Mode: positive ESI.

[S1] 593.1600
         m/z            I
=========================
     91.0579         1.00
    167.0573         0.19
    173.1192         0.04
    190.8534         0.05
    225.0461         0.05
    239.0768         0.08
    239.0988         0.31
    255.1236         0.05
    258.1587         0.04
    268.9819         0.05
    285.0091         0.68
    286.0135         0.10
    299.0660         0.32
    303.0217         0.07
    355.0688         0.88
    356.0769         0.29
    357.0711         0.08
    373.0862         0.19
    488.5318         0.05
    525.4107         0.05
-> Reads as siloxane background ion. Retention 0.1 min.

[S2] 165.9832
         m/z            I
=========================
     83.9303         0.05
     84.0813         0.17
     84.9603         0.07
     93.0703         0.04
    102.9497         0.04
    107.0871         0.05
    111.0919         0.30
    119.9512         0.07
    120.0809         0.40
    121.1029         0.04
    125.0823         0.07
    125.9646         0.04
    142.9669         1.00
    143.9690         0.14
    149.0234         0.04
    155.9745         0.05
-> Unassigned. Retention 0.1 min.

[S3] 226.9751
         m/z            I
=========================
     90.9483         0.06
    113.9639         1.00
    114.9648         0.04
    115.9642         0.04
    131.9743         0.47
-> Reads as inorganic or metal-containing ion. Retention 0.1 min.

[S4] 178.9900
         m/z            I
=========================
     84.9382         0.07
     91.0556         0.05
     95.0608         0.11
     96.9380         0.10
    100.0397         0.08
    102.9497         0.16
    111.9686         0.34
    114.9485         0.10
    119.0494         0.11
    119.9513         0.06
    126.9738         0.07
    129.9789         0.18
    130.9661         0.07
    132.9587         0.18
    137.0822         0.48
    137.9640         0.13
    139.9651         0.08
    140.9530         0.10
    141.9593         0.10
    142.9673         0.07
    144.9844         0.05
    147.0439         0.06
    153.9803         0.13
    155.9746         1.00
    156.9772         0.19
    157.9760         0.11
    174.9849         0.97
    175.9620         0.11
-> Reads as inorganic or metal-containing ion. Retention 0.2 min.

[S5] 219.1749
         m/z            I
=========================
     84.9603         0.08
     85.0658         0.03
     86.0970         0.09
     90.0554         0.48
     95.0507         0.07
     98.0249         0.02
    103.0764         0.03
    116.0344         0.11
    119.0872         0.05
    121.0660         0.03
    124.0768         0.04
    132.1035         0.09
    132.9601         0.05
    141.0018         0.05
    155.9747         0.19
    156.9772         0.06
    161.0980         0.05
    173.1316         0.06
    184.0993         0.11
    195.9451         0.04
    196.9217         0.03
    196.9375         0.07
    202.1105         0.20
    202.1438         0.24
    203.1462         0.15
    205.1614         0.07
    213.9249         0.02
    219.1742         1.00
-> By mass alone: 121.0660 C8H9O+, 85.0658 C5H9O+. Retention 0.2 min.

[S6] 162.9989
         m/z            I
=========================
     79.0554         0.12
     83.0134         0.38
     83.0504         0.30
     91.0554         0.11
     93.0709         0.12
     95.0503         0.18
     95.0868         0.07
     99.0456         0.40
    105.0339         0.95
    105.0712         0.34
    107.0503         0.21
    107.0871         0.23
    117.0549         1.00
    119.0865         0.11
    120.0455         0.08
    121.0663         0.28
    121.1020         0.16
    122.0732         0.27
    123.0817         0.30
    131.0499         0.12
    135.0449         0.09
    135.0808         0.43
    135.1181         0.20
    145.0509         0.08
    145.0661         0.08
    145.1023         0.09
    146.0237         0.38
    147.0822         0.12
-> By mass alone: 83.0134 C4H3O2+. Retention 0.2 min.

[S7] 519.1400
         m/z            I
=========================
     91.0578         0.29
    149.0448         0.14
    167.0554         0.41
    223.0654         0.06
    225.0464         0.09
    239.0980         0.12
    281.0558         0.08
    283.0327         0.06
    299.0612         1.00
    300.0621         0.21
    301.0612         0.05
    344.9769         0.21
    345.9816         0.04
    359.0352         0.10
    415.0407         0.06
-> Reads as siloxane background ion. Retention 0.4 min.

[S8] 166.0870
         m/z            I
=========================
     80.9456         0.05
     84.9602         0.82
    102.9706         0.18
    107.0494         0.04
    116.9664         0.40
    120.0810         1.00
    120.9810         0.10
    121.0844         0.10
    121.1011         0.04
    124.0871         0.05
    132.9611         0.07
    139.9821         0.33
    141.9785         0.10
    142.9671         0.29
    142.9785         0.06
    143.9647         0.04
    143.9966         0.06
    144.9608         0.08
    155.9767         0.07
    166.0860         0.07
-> [M+H]+ of C9H11NO2, probably Phenylalanine, NC(Cc1ccccc1)C(=O)O. Much of the strong signal is not assigned to this ion. Retention 0.5 min.

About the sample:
Acquired on: Q Exactive
Run type: blank
Data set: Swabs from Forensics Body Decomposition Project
